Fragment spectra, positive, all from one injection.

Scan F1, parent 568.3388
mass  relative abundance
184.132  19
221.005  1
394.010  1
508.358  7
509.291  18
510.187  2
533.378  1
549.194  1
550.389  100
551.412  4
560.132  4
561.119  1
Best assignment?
The ion is C30H51NO7P+. A better scan would help confirm this. Much of the strong signal is not assigned to this ion. RT 6.7 min.

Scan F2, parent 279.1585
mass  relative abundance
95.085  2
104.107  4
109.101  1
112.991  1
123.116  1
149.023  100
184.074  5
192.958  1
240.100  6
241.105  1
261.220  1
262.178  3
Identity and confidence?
Tentatively Dibutyl phthalate, CCCCOC(=O)c1ccccc1C(=O)OCCCC or a related isomer (C16H22O4, [M+H]+). Confidence 0.51. RT 6.8 min.
Annotated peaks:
- m/z 149.023 C8H5O3+
Ranked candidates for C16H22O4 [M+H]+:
- Dibutyl phthalate, CCCCOC(=O)c1ccccc1C(=O)OCCCC 0.51
- Diisobutyl phthalate, CC(C)COC(=O)c1ccccc1C(=O)OCC(C)C 0.07
- MEHP, CCCCC(CC)COC(=O)c1ccccc1C(=O)O 0.05
- none of these 0.37

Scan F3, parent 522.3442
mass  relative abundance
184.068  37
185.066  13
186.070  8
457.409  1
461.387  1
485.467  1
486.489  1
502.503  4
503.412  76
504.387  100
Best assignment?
Tentative composition C26H51NO7P+. What was isolated is the M+2 isotope of that ion. RT 6.8 min.

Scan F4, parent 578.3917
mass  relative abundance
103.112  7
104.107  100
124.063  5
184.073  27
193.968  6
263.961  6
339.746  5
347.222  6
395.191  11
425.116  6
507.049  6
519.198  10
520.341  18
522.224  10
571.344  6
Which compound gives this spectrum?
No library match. No formula scored well. Fragments with one fitting formula: 104.107 C5H14NO+, 103.112 C6H15O+. Often a marker: 104.107 (choline); isomers are possible. RT 6.8 min.

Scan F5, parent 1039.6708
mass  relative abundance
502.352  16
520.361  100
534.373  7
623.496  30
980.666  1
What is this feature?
Tentative composition C52H101N2O14P2+. A better scan would help confirm this. Much of the strong signal is not assigned to this ion. RT 6.9 min.

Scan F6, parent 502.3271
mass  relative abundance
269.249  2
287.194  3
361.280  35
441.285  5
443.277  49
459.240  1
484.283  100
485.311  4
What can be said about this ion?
Tentative composition C26H49NO6P+. A better scan would help confirm this. RT 6.9 min.

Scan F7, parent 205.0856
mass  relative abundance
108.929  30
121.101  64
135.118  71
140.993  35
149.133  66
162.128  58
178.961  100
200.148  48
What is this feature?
Tentative composition C12H13O3+. A better scan would help confirm this. RT 7.0 min.

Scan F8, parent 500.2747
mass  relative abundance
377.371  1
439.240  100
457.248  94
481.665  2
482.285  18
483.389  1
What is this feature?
Tentative composition C23H44NNaO7P+. A better scan would help confirm this. Much of the strong signal is not assigned to this ion. RT 7.1 min.

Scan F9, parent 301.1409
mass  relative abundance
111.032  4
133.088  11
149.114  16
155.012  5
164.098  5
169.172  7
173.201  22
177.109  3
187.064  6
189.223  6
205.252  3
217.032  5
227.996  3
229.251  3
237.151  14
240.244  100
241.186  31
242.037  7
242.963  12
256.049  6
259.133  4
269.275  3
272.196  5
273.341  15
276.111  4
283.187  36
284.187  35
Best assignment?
The ion is C16H22NaO4+. Another ion of the same compound would help confirm this. Much of the strong signal is not assigned to this ion. RT 7.1 min.

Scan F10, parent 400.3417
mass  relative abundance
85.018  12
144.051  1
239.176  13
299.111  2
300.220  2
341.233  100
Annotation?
The ion is C23H46NO4+. A better scan would help confirm this. Much of the strong signal is not assigned to this ion. RT 7.2 min.

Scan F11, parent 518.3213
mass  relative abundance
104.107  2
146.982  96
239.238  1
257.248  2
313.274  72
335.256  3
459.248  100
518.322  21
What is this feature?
A weak lead: LPC 16:0, C24H50NO7P, [M+Na]+. Confidence 0.64. RT 7.2 min.
Annotated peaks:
- m/z 146.982 C2H5NaO4P+
- m/z 313.274 C19H37O3+
- m/z 459.248 C21H41NaO7P+ (loss of C3H9N)
- m/z 518.322 C24H50NNaO7P+ precursor

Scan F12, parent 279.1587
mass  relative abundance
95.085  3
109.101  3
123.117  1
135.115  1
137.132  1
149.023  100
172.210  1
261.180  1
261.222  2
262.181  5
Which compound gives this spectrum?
Tentatively Dibutyl phthalate, CCCCOC(=O)c1ccccc1C(=O)OCCCC or a related isomer (C16H22O4, [M+H]+). Class: Benzene and substituted derivatives. Confidence 0.52. RT 7.3 min.
Annotated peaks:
- m/z 149.023 C8H5O3+
Ranked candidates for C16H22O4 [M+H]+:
- Dibutyl phthalate, CCCCOC(=O)c1ccccc1C(=O)OCCCC 0.52
- Diisobutyl phthalate, CC(C)COC(=O)c1ccccc1C(=O)OCC(C)C 0.07
- MEHP, CCCCC(CC)COC(=O)c1ccccc1C(=O)O 0.05
- none of these 0.36

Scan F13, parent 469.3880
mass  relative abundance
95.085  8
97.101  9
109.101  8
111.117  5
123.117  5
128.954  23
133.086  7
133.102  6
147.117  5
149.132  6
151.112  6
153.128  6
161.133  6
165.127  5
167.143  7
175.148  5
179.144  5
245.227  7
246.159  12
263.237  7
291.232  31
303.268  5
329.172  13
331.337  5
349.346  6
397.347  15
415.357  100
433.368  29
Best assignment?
Tentative composition C28H53O5+. Confidence 0.71. RT 7.3 min.
Annotated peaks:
- m/z 95.085 C7H11+
- m/z 97.101 C7H13+
- m/z 109.101 C8H13+
- m/z 111.117 C8H15+
- m/z 123.117 C9H15+
- m/z 133.102 C10H13+
- m/z 147.117 C11H15+
- m/z 149.132 C11H17+
- m/z 151.112 C10H15O+
- m/z 153.128 C10H17O+
- m/z 161.133 C12H17+
- m/z 165.127 C11H17O+
- m/z 167.143 C11H19O+
- m/z 175.148 C13H19+
- m/z 179.144 C12H19O+
- m/z 245.227 C18H29+
- m/z 263.237 C18H31O+
- m/z 331.337 C24H43+
- m/z 349.346 C24H45O+
- m/z 397.347 C28H45O+ (loss of H8O4)
- m/z 415.357 C28H47O2+ (loss of 3 H2O)
- m/z 433.368 C28H49O3+ (loss of 2 H2O)

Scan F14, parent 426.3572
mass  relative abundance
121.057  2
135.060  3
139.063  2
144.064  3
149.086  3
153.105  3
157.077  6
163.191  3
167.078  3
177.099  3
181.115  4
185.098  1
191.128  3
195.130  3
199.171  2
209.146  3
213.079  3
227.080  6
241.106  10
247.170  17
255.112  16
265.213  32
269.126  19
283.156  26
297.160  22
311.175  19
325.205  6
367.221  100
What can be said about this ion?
Tentative composition C25H48NO4+. A better scan would help confirm this. Much of the strong signal is not assigned to this ion. RT 7.4 min.

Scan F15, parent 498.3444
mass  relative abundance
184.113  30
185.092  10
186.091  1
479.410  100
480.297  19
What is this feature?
Tentative composition C27H48NO7+. A better scan would help confirm this. Much of the strong signal is not assigned to this ion. RT 7.5 min.

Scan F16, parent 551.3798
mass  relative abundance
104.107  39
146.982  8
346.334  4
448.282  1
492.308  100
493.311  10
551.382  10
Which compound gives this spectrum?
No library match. No formula scored well. Losses from the precursor: C3H9N to 492.308. Fragments with one fitting formula: 104.107 C5H14NO+. Often a marker: 104.107 (choline); isomers are possible. RT 7.7 min.

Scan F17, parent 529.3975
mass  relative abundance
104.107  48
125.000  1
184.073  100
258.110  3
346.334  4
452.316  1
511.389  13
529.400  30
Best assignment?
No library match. Formula candidates: C25H58N2O7P+, score 0.48. Losses from the precursor: H2O to 511.389. Fragments with one fitting formula: 104.107 C5H14NO+. Often a marker: 104.107 (choline); isomers are possible. RT 7.7 min.

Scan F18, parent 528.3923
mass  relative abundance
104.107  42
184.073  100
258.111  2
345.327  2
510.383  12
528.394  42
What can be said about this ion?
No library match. No formula scored well. Losses from the precursor: H2O to 510.383. Fragments with one fitting formula: 104.107 C5H14NO+. Often a marker: 104.107 (choline); isomers are possible. RT 7.7 min.

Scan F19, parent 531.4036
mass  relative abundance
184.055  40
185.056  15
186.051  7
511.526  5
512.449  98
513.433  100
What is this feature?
Tentative composition C33H55O5+. A better scan would help confirm this. Much of the strong signal is not assigned to this ion. RT 7.8 min.

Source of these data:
Sample origin: Homo sapiens
Acquired on: LTQ Velos ETD
Sample: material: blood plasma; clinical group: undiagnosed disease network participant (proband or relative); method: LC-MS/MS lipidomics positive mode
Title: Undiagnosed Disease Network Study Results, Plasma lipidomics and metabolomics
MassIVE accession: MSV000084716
